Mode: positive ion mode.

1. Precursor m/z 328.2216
high (15 to 50%): m/z 110.0722 [C5H8N3+]	116.0728 [C5H10NO2+]	118.0872 [C5H12NO2+]	136.0744	156.0755 [C6H10N3O2+]	169.1301	244.1643 [C11H22N3O3+]	303.1193
top (over 50%): m/z 183.1124 [C9H15N2O2+]	229.1554 [C11H21N2O3+]
Call: Likely formula C16H29N3O4 ([M+H]+, ion C16H30N3O4+). A better scan would help confirm this. Confidence 0.74. Observed at 3.5 min.
Candidates for C16H29N3O4 [M+H]+, with the chance of each: 0.10 Diprotin B, CC(C)CC(NC(=O)C1CCCN1C(=O)C(N)C(C)C)C(=O)O | 0.06 CCC(C)C(NC(=O)C1CCCN1C(=O)C(N)C(C)C)C(=O)O | 0.05 CC(C)C(N)C(=O)N1CCC(C(=O)NC(C(=O)O)C(C)C)CC1 | 0.04 Val-Ile-Pro, CCC(C)C(NC(=O)C(N)C(C)C)C(=O)N1CCCC1C(=O)O | 0.75 not listed

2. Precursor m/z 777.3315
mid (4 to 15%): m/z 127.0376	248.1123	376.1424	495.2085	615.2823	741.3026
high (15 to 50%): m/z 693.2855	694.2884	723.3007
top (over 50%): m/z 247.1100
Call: Precursor loses 3 H2O to 723.3007, C6H10O5 to 615.2823. No formula scored well. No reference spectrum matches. Observed at 1.8 min.

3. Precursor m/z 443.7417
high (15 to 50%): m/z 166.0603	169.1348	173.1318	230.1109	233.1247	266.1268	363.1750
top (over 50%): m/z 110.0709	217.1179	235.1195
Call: No formula scored well. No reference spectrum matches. Observed at 3.5 min.

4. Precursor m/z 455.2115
mid (4 to 15%): m/z 84.0475	102.0543 [C4H8NO2+]	169.1348 [C9H17N2O+]	181.0956	196.0833 [C6H14NO6+]	209.1271	213.0867 [C9H13N2O4+]
high (15 to 50%): m/z 167.0821 [C8H11N2O2+]	216.1392
top (over 50%): m/z 215.1384 [C10H19N2O3+]
Call: Likely formula C20H30N4O8 ([M+H]+, ion C20H31N4O8+). A better scan would help confirm this. Confidence 0.84. Observed at 2.5 min.
Candidates for C20H30N4O8 [M+H]+, with the chance of each: 0.13 CC(C)C(NC(=O)C1CCCN1C(=O)C(CCC(=O)O)NC(=O)C1CCC(=O)N1)C(=O)O (in silico) | 0.87 not listed

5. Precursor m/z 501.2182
high (15 to 50%): m/z 102.0565 [C4H8NO2+]	110.0718 [C5H8N3+]	130.0552	148.0597	187.1059	199.1422	211.1789 [C12H23N2O+]	241.0789
top (over 50%): m/z 197.1271	259.0901
Call: Ion formula probably C21H33N4O10+. The call may need more than this one scan. Confidence 0.52. Observed at 3.5 min.

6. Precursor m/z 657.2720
mid (4 to 15%): m/z 217.0793	229.1554 [C11H21N2O3+]	314.1352	344.1796
high (15 to 50%): m/z 157.0993 [C7H13N2O2+]	185.0909	227.1030	235.0932	333.1452
top (over 50%): m/z 332.1424
Call: Likely formula C27H40N6O13 ([M+H]+, ion C27H41N6O13+). A better scan would help confirm this. Confidence 0.82. Observed at 3.4 min.
Candidates for C27H40N6O13 [M+H]+, with the chance of each: 0.18 CC(C)C(NC(=O)C(CC(=O)O)NC(=O)C1CCC(=O)N1)C(=O)N1CCCC1C(=O)NC(CO)C(=O)NC(CCC(=O)O)C(=O)O (in silico) | 0.82 not listed

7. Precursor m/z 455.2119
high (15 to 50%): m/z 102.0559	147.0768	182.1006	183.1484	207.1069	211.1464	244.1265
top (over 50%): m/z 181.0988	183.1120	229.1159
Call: Small ions: 102.0559 C4H8NO2+. Ranked ion formulas (unconfirmed): C24H31N4O3S+ (96% of fragment height). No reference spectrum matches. Observed at 3.4 min.

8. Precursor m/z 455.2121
mid (4 to 15%): m/z 87.0536	195.0749	200.1724
high (15 to 50%): m/z 147.0749	167.0811 [C8H11N2O2+]	197.1307 [C10H17N2O2+]	212.1562	213.0829 [C4H13N4O6+]	216.1436
top (over 50%): m/z 215.1399 [C10H19N2O3+]
Call: Likely formula C20H30N4O8 ([M+H]+, ion C20H31N4O8+). A better scan would help confirm this. Confidence 0.86. Observed at 1.8 min.
Candidates for C20H30N4O8 [M+H]+, with the chance of each: 0.13 CC(C)C(NC(=O)C1CCCN1C(=O)C(CCC(=O)O)NC(=O)C1CCC(=O)N1)C(=O)O (in silico) | 0.87 not listed

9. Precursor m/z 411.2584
mid (4 to 15%): m/z 87.1019	153.1003	185.0483	197.1281 [C10H17N2O2+]	199.1486 [C15H19+]	214.1266	299.0816
high (15 to 50%): m/z 116.0714 [C5H10NO2+]	171.1491 [C9H19N2O+]
top (over 50%): m/z 213.1231 [C10H17N2O3+]
Call: Tentatively CC(C)C(N)C(=O)NC(C(=O)N1CCCC1C(=O)N1CCCC1C(=O)O)C(C)C or a related isomer (C20H34N4O5, [M+H]+). A better scan would help confirm this. Confidence 0.62. Observed at 2.5 min.
Candidates for C20H34N4O5 [M+H]+, with the chance of each: 0.62 CC(C)C(N)C(=O)NC(C(=O)N1CCCC1C(=O)N1CCCC1C(=O)O)C(C)C | 0.38 not listed

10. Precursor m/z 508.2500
mid (4 to 15%): m/z 86.0965 [C5H12N+]	209.0989	228.1121	392.2119	420.2024 [C18H26N7O5+]
high (15 to 50%): m/z 227.1123	391.2051	419.2032 [C19H27N6O5+]	508.2511 [C22H34N7O7+ precursor]
top (over 50%): m/z 110.0721 [C5H8N3+]
Call: Likely formula C22H33N7O7 ([M+H]+, ion C22H34N7O7+). Class: Polypeptides. Confidence 0.90. Observed at 2.2 min.
Candidates for C22H33N7O7 [M+H]+, with the chance of each: 0.21 CCC(C)C(NC(=O)CNC(=O)C1CCC(=O)N1)C(=O)NC(Cc1cnc[nH]1)C(=O)NC(C)C(=O)O (in silico) | 0.79 not listed

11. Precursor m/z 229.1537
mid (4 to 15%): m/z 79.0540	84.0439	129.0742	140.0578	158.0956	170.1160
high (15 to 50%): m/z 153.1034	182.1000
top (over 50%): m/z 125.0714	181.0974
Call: Ranked ion formulas (unconfirmed): C11H21N2O3+ (71% of fragment height). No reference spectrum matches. Observed at 2.2 min.

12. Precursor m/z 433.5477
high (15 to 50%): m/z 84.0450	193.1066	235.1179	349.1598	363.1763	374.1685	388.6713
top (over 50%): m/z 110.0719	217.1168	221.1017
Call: No formula scored well. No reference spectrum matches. Observed at 3.5 min.

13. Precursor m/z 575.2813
high (15 to 50%): m/z 175.1017	217.1318	226.1161 [C5H16N5O5+]	245.1222	331.1590	342.1741 [C20H24NO4+]	350.1331	376.1912	428.2104
top (over 50%): m/z 229.1534 [C11H21N2O3+]
Call: Tentatively NC(=O)CCC(NC(=O)C1CCCN1C(=O)C1CCCN1C(=O)C(N)Cc1ccccc1)C(=O)NC(CO)C(=O)O or a related isomer (C27H38N6O8, [M+H]+). Class: Polypeptides. A better scan would help confirm this. Confidence 0.52. Observed at 2.8 min.
Candidates for C27H38N6O8 [M+H]+, with the chance of each: 0.52 NC(=O)CCC(NC(=O)C1CCCN1C(=O)C1CCCN1C(=O)C(N)Cc1ccccc1)C(=O)NC(CO)C(=O)O | 0.48 not listed

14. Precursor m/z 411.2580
mid (4 to 15%): m/z 110.0717 [C5H8N3+]	156.0750	196.1128 [C14H14N+]	198.1233 [C9H16N3O2+]	214.1268	309.1430 [C15H21N2O5+]	358.6805
high (15 to 50%): m/z 116.0710 [C5H10NO2+]	171.1506 [C9H19N2O+]
top (over 50%): m/z 213.1236 [C10H17N2O3+]
Call: Likely formula C20H34N4O5 ([M+H]+, ion C20H35N4O5+). A better scan would help confirm this. Confidence 0.72. Observed at 3.5 min.
Candidates for C20H34N4O5 [M+H]+, with the chance of each: 0.35 CC(C)C(N)C(=O)NC(C(=O)N1CCCC1C(=O)N1CCCC1C(=O)O)C(C)C | 0.65 not listed

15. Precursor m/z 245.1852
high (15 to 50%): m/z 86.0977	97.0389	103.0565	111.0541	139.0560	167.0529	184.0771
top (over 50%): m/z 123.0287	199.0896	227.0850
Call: Small ions: 86.0977 C5H12N+. No formula scored well. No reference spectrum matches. Observed at 3.3 min.

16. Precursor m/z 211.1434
mid (4 to 15%): m/z 95.0624 [C5H7N2+]	96.0699	98.0568	109.0771 [C6H9N2+]	165.1401 [C10H17N2+]
high (15 to 50%): m/z 98.0800	123.0917 [C7H11N2+]	185.0711
top (over 50%): m/z 97.0768 [C5H9N2+]	211.1441 [C11H19N2O2+ precursor]
Call: Likely formula C11H18N2O2 ([M+H]+, ion C11H19N2O2+). Confidence 0.82. Observed at 3.3 min.
Candidates for C11H18N2O2 [M+H]+, with the chance of each: 0.14 3-ethyl-4-[(3-methylimidazol-4-yl)methyl]oxolan-2-ol, CCC1C(Cc2cncn2C)COC1O | 0.86 not listed

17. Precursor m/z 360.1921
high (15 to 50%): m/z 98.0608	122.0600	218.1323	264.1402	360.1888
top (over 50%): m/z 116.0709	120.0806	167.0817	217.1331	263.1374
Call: Small ions: 116.0709 C5H10NO2+. No formula scored well. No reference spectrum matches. Observed at 3.6 min.

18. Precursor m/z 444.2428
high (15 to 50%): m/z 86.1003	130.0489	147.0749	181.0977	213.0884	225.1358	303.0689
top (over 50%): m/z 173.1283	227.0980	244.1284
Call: No formula scored well. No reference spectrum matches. Observed at 2.1 min.

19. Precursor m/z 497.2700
mid (4 to 15%): m/z 176.0077	253.1351 [C16H17N2O+]
high (15 to 50%): m/z 127.0867 [C6H11N2O+]	133.0611 [C4H9N2O3+]	213.0867	231.1157	240.1693	268.1470 [C16H18N3O+]
top (over 50%): m/z 155.0818 [C7H11N2O2+]	230.1116
Call: Tentatively CCC(C)C(NC(=O)C1CCCN1C(=O)CN)C(=O)N1CCCC1C(=O)NC(CC(N)=O)C(=O)O or a related isomer (C22H36N6O7, [M+H]+). Class: Polypeptides. A better scan would help confirm this. Confidence 0.50. Observed at 2.4 min.
Candidates for C22H36N6O7 [M+H]+, with the chance of each: 0.24 CCC(C)C(NC(=O)C1CCCN1C(=O)CN)C(=O)N1CCCC1C(=O)NC(CC(N)=O)C(=O)O | 0.07 CC(C)CC(NC(=O)C1CCCN1C(=O)CN)C(=O)N1CCCC1C(=O)NC(CC(N)=O)C(=O)O (in silico) | 0.69 not listed

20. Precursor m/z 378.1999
mid (4 to 15%): m/z 110.0716 [C5H8N3+]	137.0778	153.1115	176.0789	221.1049	233.1248	235.1451 [C13H19N2O2+]	249.0981
high (15 to 50%): m/z 116.0729 [C5H10NO2+]
top (over 50%): m/z 136.0754 [C8H10NO+]
Call: Tentatively Tyr-Val-Pro, CC(C)C(NC(=O)C(N)Cc1ccc(O)cc1)C(=O)N1CCCC1C(=O)O or a related isomer (C19H27N3O5, [M+H]+). Class: Carboxylic acids and derivatives. A better scan would help confirm this. Confidence 0.70. Observed at 1.8 min.
Candidates for C19H27N3O5 [M+H]+, with the chance of each: 0.70 Tyr-Val-Pro, CC(C)C(NC(=O)C(N)Cc1ccc(O)cc1)C(=O)N1CCCC1C(=O)O | 0.30 not listed

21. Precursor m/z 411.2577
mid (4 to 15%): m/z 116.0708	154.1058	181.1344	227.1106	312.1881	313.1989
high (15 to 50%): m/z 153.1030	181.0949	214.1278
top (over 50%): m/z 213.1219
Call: Small ions: 116.0708 C5H10NO2+. No formula scored well. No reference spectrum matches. Observed at 3.1 min.

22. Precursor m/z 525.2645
mid (4 to 15%): m/z 110.0729	169.0572	217.1179	245.1299	314.1682	394.1565 [C20H20N5O4+]	523.1996
high (15 to 50%): m/z 147.0767 [C5H11N2O3+]	227.1028
top (over 50%): m/z 244.1286
Call: Likely formula C23H36N6O8 ([M+H]+, ion C23H37N6O8+). Class: Polypeptides. A better scan would help confirm this. Confidence 0.81. Observed at 3.5 min.

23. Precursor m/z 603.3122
mid (4 to 15%): m/z 233.1264 [C8H17N4O4+]
high (15 to 50%): m/z 136.0746	147.0774 [C5H11N2O3+]	169.1345 [C9H17N2O+]	197.1301 [C10H17N2O2+]	245.1312	360.1855	407.1888	603.3126 [C29H43N6O8+ precursor]
top (over 50%): m/z 244.1285
Call: Ion formula probably C29H43N6O8+. Confidence 0.58. Observed at 3.4 min.
Candidates for C29H42N6O8 [M+H]+, with the chance of each: 0.38 CC(C)C(N)C(=O)N1CCCC1C(=O)NC(Cc1ccc(O)cc1)C(=O)N1CCCC1C(=O)NC(CCC(N)=O)C(=O)O | 0.03 CC(C)C(NC(=O)C1CCCN1)C(=O)NC(Cc1ccc(O)cc1)C(=O)NC(CCC(N)=O)C(=O)N1CCCC1C(=O)O (in silico) | 0.59 not listed

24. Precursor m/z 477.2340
high (15 to 50%): m/z 110.0732	150.0541	151.0592	157.0949	214.0521	237.1205 [C7H17N4O5+]	249.0907	369.2140	378.1292
top (over 50%): m/z 229.1547 [C11H21N2O3+]
Call: Likely formula C20H36N4O7S ([M+H]+, ion C20H37N4O7S+). A better scan would help confirm this. Confidence 0.83. Observed at 2.0 min.
Candidates for C20H36N4O7S [M+H]+, with the chance of each: 0.07 CCC(C)C(NC(=O)C1CCCN1C(=O)C(CCS(C)=O)NC(=O)C(N)C(C)O)C(=O)O (in silico) | 0.03 CC(C)CC(NC(=O)C1CCCN1C(=O)C(CCS(C)=O)NC(=O)C(N)C(C)O)C(=O)O (in silico) | 0.90 not listed

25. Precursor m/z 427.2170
high (15 to 50%): m/z 112.1120 [C7H14N+]	133.0603 [C4H9N2O3+]	147.0758 [C5H11N2O3+]	155.1174 [C8H15N2O+]	167.0814 [C8H11N2O2+]	169.1329 [C9H17N2O+]	197.1271	244.1280 [C10H18N3O4+]	330.1982
top (over 50%): m/z 215.1399 [C10H19N2O3+]
Call: Ion formula probably C19H31N4O7+. A better scan would help confirm this. Confidence 0.77. Observed at 2.7 min.

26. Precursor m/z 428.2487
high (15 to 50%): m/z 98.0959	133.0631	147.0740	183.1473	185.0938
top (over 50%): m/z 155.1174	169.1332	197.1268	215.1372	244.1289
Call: Small ions: 98.0959 C6H12N+. No formula scored well. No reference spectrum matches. Observed at 2.8 min.

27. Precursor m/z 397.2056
high (15 to 50%): m/z 110.0709 [C5H8N3+]	127.0868 [C6H11N2O+]	141.0677 [C6H9N2O2+]	169.0611 [C7H9N2O3+]	266.1137 [C12H16N3O4+]	318.1436 [C16H20N3O4+]	348.1584 [C17H22N3O5+]	351.2044 [C17H27N4O4+]
top (over 50%): m/z 183.1481 [C10H19N2O+]	229.1538 [C11H21N2O3+]
Call: Ion formula probably C18H29N4O6+. A better scan would help confirm this. Confidence 0.61. Observed at 3.7 min.
Candidates for C18H28N4O6 [M+H]+, with the chance of each: 0.07 CCC(C)C(NC(=O)C1CCCN1C(=O)CNC(=O)C1CCC(=O)N1)C(=O)O (in silico) | 0.03 CC(C)CC(NC(=O)C1CCCN1C(=O)CNC(=O)C1CCC(=O)N1)C(=O)O (in silico) | 0.90 not listed

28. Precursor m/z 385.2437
mid (4 to 15%): m/z 86.0992	141.1031 [C7H13N2O+]	169.1333 [C9H17N2O+]	197.1280 [C10H17N2O2+]	259.1406 [C10H19N4O4+]	287.1815
high (15 to 50%): m/z 189.1271 [C13H17O+]	211.1445 [C11H19N2O2+]
top (over 50%): m/z 183.1480 [C10H19N2O+]	286.1763 [C13H24N3O4+]
Call: Likely formula C18H32N4O5 ([M+H]+, ion C18H33N4O5+). Class: Polypeptides. A better scan would help confirm this. Confidence 0.91. Observed at 2.7 min.
Candidates for C18H32N4O5 [M+H]+, with the chance of each: 0.14 CC(C)CC(NC(=O)C1CCCN1C(=O)C(N)C(C)C)C(=O)NCC(=O)O (in silico) | 0.04 CCC(C)C(NC(=O)C1CCCN1C(=O)C(N)C(C)C)C(=O)NCC(=O)O (in silico) | 0.82 not listed

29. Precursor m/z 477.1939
mid (4 to 15%): m/z 235.0702	238.1224	251.0822
high (15 to 50%): m/z 138.0531	263.0629	281.0740	379.1284
top (over 50%): m/z 237.1195	378.1240 [C18H20NO8+]	477.1935 [C20H30N4NaO8+ precursor]
Call: Likely formula C20H30N4O8 ([M+Na]+, ion C20H30N4NaO8+). Class: Polypeptides. A better scan would help confirm this. Confidence 0.90. Observed at 2.6 min.
Candidates for C20H30N4O8 [M+Na]+, with the chance of each: 0.18 CC(C)C(NC(=O)C1CCCN1C(=O)C(CCC(=O)O)NC(=O)C1CCC(=O)N1)C(=O)O (in silico) | 0.82 not listed

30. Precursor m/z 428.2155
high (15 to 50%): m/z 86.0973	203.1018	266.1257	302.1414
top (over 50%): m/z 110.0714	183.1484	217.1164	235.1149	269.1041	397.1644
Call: Small ions: 86.0973 C5H12N+. No formula scored well. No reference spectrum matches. Observed at 3.6 min.

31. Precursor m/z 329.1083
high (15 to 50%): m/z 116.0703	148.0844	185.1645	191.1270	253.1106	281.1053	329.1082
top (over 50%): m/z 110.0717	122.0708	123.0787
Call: Precursor loses CH4S to 281.1053. Small ions: 116.0703 C5H10NO2+. No formula scored well. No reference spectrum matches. Observed at 2.2 min.

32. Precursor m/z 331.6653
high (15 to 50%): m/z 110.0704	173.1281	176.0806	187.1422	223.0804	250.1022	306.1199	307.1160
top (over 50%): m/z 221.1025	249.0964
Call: No formula scored well. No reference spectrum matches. Observed at 3.4 min.

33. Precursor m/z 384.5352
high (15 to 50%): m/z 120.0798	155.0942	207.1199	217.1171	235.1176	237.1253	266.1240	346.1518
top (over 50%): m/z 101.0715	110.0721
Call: Small ions: 101.0715 C4H9N2O+. No formula scored well. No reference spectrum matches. Observed at 3.2 min.

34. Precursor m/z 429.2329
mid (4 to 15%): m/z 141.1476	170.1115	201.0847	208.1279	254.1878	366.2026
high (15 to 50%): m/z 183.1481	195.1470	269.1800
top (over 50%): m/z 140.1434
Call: Small ions: 140.1434 C9H18N+. No formula scored well. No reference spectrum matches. Observed at 3.2 min.

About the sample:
Mass spectrometer: maxis
Preparation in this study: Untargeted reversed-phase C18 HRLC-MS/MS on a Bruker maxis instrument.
Run type: medium control
Medium: RPMI
Project: UCSD U01 iARM Preliminary Metabolomics Untargeted RP-C18
Keywords: UCSD U01
MassIVE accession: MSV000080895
